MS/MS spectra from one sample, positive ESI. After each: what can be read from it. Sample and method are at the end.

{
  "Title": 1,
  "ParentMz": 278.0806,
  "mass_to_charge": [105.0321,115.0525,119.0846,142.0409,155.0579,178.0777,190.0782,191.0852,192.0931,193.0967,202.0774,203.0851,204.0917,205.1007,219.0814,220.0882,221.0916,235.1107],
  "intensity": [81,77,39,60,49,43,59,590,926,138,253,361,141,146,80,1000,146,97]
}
Likely calcium adduct ion: CaC13H18O4+. Confidence 0.57. Retention time: 364 s.

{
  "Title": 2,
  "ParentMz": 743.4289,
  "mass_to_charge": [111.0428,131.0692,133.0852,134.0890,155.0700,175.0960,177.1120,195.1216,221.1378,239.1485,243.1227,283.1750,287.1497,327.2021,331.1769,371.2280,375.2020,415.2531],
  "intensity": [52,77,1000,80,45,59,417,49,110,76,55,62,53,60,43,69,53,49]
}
Ranked ion formulas (unconfirmed): C42H63O11+, score 0.17. Retention time: 366 s.

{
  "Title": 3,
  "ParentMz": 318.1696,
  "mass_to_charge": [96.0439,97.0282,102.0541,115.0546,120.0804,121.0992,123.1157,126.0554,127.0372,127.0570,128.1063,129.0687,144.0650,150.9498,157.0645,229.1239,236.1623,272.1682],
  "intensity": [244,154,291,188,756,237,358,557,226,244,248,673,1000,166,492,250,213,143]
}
Ranked ion formulas (unconfirmed): C18H24NO4+, score 0.54; C15H28NO4S+, score 0.44. Under C18H24NO4+: fragments: 236.1623 C14H22NO2+, 157.0645 C11H9O+, 144.0650 C6H10NO3+, 129.0687 C10H9+, 128.1063 C7H14NO+, 127.0372 C6H7O3+, 126.0554 C6H8NO2+, 123.1157 C9H15+, 121.0992 C9H13+, 120.0804 C8H10N+, 115.0546 C9H7+, 102.0541 C4H8NO2+, 97.0282 C5H5O2+, 96.0439 C5H6NO+. Retention time: 369 s.

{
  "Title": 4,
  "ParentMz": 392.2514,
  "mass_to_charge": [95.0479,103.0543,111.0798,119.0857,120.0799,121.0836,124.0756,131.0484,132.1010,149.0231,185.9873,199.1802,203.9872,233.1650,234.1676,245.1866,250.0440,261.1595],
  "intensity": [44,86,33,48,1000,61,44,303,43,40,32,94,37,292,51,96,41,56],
  "assignment": ["C6H7O+","C8H7+","","C9H11+","C8H10N+","","C7H10NO+","C9H7O+","C6H14NO2+","C8H5O3+","","C11H23N2O+ loss of C10H11NO3","","C14H21N2O+ loss of C7H13NO3","","","",""]
}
Best ion formula, uncertain: C21H34N3O4+. Confidence 0.51. Retention time: 373 s.
Structure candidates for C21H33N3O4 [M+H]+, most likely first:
Phe-Leu-Leu, CC(C)CC(NC(=O)C(CC(C)C)NC(=O)C(N)Cc1ccccc1)C(=O)O (0.19)
Phe-Leu-Ile, CCC(C)C(NC(=O)C(CC(C)C)NC(=O)C(N)Cc1ccccc1)C(=O)O (0.07)
Phe-Ile-Ile, CCC(C)C(NC(=O)C(NC(=O)C(N)Cc1ccccc1)C(C)CC)C(=O)O (0.06)
Phe-Ile-Leu, CCC(C)C(NC(=O)C(N)Cc1ccccc1)C(=O)NC(CC(C)C)C(=O)O (0.03)
Ile-Phe-Leu, CCC(C)C(N)C(=O)NC(Cc1ccccc1)C(=O)NC(CC(C)C)C(=O)O (0.03)
something else (0.62)

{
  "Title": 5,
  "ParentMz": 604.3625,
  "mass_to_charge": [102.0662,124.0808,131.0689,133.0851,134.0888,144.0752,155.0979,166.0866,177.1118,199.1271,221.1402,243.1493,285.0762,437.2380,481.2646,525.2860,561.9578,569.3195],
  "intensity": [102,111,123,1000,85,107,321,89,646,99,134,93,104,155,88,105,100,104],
  "assignment": ["","","","","","","","C9H12NO2+","","","","","C16H13O5+","C20H37O10+ loss of C10H17NO","C22H41O11+ loss of C8H13N","","",""]
}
Best ion formula, uncertain: C30H54NO11+. A better scan would help confirm this. Confidence 0.80. Retention time: 374 s.

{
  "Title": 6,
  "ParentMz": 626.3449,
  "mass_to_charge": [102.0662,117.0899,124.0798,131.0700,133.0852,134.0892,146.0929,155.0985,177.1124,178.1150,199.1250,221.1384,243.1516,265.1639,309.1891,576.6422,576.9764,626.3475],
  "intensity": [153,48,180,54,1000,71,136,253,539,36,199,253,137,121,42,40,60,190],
  "assignment": ["","C6H13O2+","","","","","C8H13NNa+","","","","","","","C12H25O6+","C14H29O7+","","","precursor"]
}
Best ion formula, uncertain: C30H53NNaO11+. Another ion of the same compound would help confirm this. Confidence 0.80. Retention time: 375 s.

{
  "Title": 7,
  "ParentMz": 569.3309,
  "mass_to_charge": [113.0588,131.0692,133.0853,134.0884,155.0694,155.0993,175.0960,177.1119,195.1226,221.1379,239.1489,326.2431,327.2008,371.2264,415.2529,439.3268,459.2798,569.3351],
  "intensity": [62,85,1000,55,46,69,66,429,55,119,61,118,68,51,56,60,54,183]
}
Ranked ion formulas (unconfirmed): C29H50N2O7P+, score 0.11. Retention time: 377 s.

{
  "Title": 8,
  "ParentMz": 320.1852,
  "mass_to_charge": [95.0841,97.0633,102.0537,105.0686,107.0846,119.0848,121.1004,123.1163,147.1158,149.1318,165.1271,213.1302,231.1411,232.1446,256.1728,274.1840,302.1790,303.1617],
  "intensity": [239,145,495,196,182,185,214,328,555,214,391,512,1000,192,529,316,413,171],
  "assignment": ["C7H11+","C6H9O+","C4H8NO2+","C8H9+","C8H11+","C9H11+","C9H13+ loss of C6H17NO4S","C9H15+ loss of C6H15NO4S","C11H15+ loss of C4H15NO4S","C11H17+ loss of C4H13NO4S","C11H17O+ loss of C4H13NO3S","C12H21OS+ loss of C3H9NO3","C12H23O2S+ loss of C3H7NO2","","C14H26NOS+ loss of CH2O2 + H2O","C14H28NO2S+ loss of CH2O2","C15H28NO3S+ loss of H2O","C15H27O4S+ loss of NH3"]
}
Likely formula C15H29NO4S ([M+H]+, ion C15H30NO4S+). Confidence 0.81. Retention time: 382 s.
Structure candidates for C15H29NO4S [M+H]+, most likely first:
NC(CCSCCCCCCCCCCC(=O)O)C(=O)O (in silico) (0.11)
NC(CSCCCCCCCCCCCC(=O)O)C(=O)O (in silico) (0.04)
something else (0.85)

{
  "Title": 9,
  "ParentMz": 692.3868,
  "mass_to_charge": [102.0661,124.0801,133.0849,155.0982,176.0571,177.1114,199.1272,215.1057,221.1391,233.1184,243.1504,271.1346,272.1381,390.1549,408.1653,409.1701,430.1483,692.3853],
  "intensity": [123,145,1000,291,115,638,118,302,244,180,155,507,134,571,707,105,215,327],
  "assignment": ["","","","","","","","C14H15O2+","","","","","","C13H28NO12+","C13H30NO13+","","C15H28NO13+","precursor"]
}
Best ion formula, uncertain: C33H58NO14+. A better scan would help confirm this. Confidence 0.74. Retention time: 385 s.

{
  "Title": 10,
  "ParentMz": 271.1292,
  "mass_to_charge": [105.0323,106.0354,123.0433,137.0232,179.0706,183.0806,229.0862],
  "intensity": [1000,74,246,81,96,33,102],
  "assignment": ["","","C7H7O2+ loss of C8H13NaO","C7H5O3+ loss of C8H15Na","C10H11O3+ loss of C5H9Na","",""]
}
Best ion formula, uncertain: C15H20NaO3+. Confidence 0.51. Retention time: 387 s.

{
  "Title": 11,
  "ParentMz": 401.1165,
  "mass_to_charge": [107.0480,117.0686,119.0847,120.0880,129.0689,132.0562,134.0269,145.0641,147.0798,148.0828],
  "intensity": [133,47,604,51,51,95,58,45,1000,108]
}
Ranked ion formulas (unconfirmed): C16H21N2O10+, score 0.17; C20H21N2O5S+, score 0.08. Retention time: 388 s.

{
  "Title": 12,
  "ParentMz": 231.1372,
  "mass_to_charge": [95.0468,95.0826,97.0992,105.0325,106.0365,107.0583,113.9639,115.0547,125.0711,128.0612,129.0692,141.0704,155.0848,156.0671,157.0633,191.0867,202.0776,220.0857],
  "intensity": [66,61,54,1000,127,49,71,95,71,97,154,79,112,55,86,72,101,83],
  "assignment": ["C6H7O+ loss of C9H12O","","C7H13+ loss of C8H6O2","C7H5O+ loss of C8H14O","","","","C9H7+ loss of C6H12O2","","","C10H9+ loss of C5H10O2","C11H9+ loss of C4H10O2","C12H11+ loss of C3H8O2","","C11H9O+ loss of C4H10O","","",""]
}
Likely formula C15H18O2 ([M+H]+, ion C15H19O2+). Confidence 0.81. Retention time: 388 s.

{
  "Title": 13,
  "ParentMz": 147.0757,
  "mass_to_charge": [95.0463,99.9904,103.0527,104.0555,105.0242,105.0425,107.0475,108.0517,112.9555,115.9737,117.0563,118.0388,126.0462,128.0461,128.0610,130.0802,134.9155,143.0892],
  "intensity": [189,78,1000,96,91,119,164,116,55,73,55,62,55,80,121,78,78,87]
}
Best ion formula, uncertain: C5H11N2O3+. A better scan would help confirm this. Much of the strong signal is not assigned to this ion. Retention time: 389 s.

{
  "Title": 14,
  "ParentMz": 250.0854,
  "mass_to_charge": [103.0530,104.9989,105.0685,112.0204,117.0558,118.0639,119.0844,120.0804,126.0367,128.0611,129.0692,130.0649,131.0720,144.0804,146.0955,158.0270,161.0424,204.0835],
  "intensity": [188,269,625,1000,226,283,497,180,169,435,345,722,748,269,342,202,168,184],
  "assignment": ["C8H7+ loss of C5H9NO2S","C3H5O2S+ loss of C10H11N","C8H9+ loss of C5H7NO2S","C5H6NS+ loss of C8H10O2","","C8H8N+ loss of C5H8O2S","C9H11+ loss of C4H5NO2S","C8H10N+ loss of C5H6O2S","C6H8NS+ loss of C7H8O2","","C10H9+ loss of C3H7NO2S","C9H8N+ loss of C4H8O2S","","C10H10N+ loss of C3H6O2S","C10H12N+ loss of C3H4O2S","C6H8NO2S+ loss of C7H8","C10H9S+ loss of C3H7NO2","C12H14NS+ loss of CH2O2"]
}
Best ion formula, uncertain: C13H16NO2S+. A better scan would help confirm this. Confidence 0.72. Retention time: 398 s.

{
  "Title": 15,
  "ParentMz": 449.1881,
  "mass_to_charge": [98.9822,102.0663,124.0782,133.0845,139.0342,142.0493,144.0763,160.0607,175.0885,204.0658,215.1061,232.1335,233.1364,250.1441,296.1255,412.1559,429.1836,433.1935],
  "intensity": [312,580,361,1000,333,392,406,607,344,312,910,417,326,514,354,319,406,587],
  "assignment": ["","","","","C2H7N2O5+","C6H8NO3+","","C6H10NO4+","","C11H10NO3+","C14H15O2+","C14H18NO2+","C11H21O5+","C14H20NO3+ loss of C8H9NO5","C18H18NO3+ loss of C4H11NO5","","",""]
}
[M+H]+ of C22H28N2O8; a weak lead is CC(=O)NC1CC(=O)OC1C(O)C(=O)NC(CC(C)C)C1Cc2cccc(O)c2C(=O)O1 or something close to it. A better scan would help confirm this. Confidence 0.51. Retention time: 399 s.
Structure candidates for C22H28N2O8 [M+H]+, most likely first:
CC(=O)NC1CC(=O)OC1C(O)C(=O)NC(CC(C)C)C1Cc2cccc(O)c2C(=O)O1 (0.34)
something else (0.66)

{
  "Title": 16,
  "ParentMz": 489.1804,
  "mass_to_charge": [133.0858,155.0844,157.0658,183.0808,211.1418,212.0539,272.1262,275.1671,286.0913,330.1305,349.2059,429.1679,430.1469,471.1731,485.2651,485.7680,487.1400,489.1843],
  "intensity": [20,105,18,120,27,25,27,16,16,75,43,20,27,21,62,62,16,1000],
  "assignment": ["","C12H11+","","C13H11O+","","","","","","","","C22H25N2O7+ loss of H5NaO2","","C22H28N2NaO8+ loss of H2O","","","","precursor"]
}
Likely formula C22H30N2O9 ([M+Na]+, ion C22H30N2NaO9+). Another ion of the same compound would help confirm this. Confidence 0.88. Retention time: 399 s.

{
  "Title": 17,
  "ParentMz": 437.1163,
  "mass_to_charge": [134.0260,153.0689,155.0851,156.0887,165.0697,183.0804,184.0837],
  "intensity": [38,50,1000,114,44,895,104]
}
Ranked ion formulas (unconfirmed): C19H21N2O10+, score 0.21. Retention time: 409 s.

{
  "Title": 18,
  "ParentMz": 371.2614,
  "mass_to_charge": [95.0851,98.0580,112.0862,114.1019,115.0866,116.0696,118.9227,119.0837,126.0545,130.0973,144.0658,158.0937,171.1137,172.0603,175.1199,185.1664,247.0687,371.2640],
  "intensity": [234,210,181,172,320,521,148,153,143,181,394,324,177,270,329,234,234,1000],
  "assignment": ["C7H11+","","C5H10N3+","C5H12N3+","C5H11N2O+","C5H10NO2+","","C9H11+","C6H8NO2+","C5H12N3O+","C6H10NO3+","","C8H15N2O2+","C7H10NO4+ loss of C11H25N3","","","","precursor"]
}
Likely formula C18H34N4O4 ([M+H]+, ion C18H35N4O4+). Likely class: Carboxylic acids and derivatives. A better scan would help confirm this. Confidence 0.86. Retention time: 411 s.

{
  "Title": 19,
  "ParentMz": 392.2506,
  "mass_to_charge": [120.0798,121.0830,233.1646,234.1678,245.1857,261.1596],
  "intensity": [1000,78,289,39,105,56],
  "assignment": ["C8H10N+","","C14H21N2O+ loss of C7H13NO3","","",""]
}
[M+H]+ of C21H33N3O4; a weak lead is Phe-Leu-Leu, CC(C)CC(NC(=O)C(CC(C)C)NC(=O)C(N)Cc1ccccc1)C(=O)O or something close to it. Confidence 0.53. Retention time: 414 s.
Structure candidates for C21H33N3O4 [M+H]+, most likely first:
Phe-Leu-Leu, CC(C)CC(NC(=O)C(CC(C)C)NC(=O)C(N)Cc1ccccc1)C(=O)O (0.34)
Phe-Leu-Ile, CCC(C)C(NC(=O)C(CC(C)C)NC(=O)C(N)Cc1ccccc1)C(=O)O (0.14)
Phe-Ile-Leu, CCC(C)C(NC(=O)C(N)Cc1ccccc1)C(=O)NC(CC(C)C)C(=O)O (0.08)
Phe-Ile-Ile, CCC(C)C(NC(=O)C(NC(=O)C(N)Cc1ccccc1)C(C)CC)C(=O)O (0.05)
something else (0.39)

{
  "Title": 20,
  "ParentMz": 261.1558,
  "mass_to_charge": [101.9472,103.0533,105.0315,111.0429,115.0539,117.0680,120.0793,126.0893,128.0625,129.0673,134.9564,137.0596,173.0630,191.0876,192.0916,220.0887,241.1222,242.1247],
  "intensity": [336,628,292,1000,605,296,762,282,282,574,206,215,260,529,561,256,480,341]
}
Ranked ion formulas (unconfirmed): C15H21N2O2+, score 0.10. Retention time: 415 s.

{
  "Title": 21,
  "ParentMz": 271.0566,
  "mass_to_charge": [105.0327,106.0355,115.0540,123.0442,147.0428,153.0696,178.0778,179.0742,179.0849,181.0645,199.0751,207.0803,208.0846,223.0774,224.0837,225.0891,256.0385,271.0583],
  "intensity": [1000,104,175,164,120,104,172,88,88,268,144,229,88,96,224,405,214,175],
  "assignment": ["C7H5O+ loss of C8H6O4","","C9H7+ loss of C6H4O5","C7H7O2+ loss of C8H4O3","C9H7O2+ loss of C6H4O3","C12H9+ loss of C3H2O5","","","","C13H9O+ loss of C2H2O4","C13H11O2+ loss of C2O3","","","","","","","precursor"]
}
Composition C15H11O5+; not identified further. A better scan would help confirm this. Confidence 0.91. Retention time: 419 s.

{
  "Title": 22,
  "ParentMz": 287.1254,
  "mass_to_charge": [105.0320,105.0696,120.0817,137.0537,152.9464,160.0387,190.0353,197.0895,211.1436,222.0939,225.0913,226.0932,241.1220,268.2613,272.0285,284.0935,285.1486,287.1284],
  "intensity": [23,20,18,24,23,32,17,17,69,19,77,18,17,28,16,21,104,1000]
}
Losses from the precursor: CH2O2 to 241.1220. Retention time: 420 s.

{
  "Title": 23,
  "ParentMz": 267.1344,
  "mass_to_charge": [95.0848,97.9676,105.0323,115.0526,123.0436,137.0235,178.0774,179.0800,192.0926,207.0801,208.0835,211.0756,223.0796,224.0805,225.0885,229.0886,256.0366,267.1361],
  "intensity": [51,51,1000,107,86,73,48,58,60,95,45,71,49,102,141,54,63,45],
  "assignment": ["C7H11+ loss of C9H9NaO2","","","","C7H7O2+ loss of C9H13Na","","","","","","","","","","C13H14NaO2+ loss of C3H6","","","precursor"]
}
Best ion formula, uncertain: C16H20NaO2+. Another ion of the same compound would help confirm this. Confidence 0.64. Retention time: 421 s.

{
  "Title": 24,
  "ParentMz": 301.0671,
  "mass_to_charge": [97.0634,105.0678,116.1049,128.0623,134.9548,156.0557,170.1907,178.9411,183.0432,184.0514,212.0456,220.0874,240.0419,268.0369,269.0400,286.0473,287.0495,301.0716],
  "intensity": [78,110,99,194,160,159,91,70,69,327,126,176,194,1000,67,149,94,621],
  "assignment": ["","C8H9+ loss of C8H4O6","","","","","","","C12H7O2+ loss of C4H6O4","","","","","","","","","precursor"]
}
Best ion formula, uncertain: C16H13O6+. Confidence 0.82. Retention time: 423 s.

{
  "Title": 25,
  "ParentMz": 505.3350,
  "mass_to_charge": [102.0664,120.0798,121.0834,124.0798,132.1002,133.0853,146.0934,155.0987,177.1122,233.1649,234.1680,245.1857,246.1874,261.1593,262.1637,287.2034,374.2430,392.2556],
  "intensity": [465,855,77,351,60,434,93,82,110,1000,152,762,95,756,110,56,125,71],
  "assignment": ["C3H8N3O+","C8H10N+","","","C6H14NO2+","","","","","C14H21N2O+","","","","","","C13H27N4O3+","",""]
}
[M+H]+ of C27H44N4O5; a weak lead is CC(C)CC(N)C(=O)NC(CC(C)C)C(=O)NC(Cc1ccccc1)C(=O)NC(CC(C)C)C(=O)O or something close to it. Confidence 0.51. Retention time: 431 s.

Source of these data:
Source: Photorhabdus or Xenorhabdus
Acquired on: impact
Preparation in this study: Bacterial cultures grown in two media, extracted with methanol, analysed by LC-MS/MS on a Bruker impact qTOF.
Method: Bruker impact qTOF LC-MS/MS
Material: bacterial culture extract
Extract: methanol
Data set: PhotoXeno Thai screen
Tags: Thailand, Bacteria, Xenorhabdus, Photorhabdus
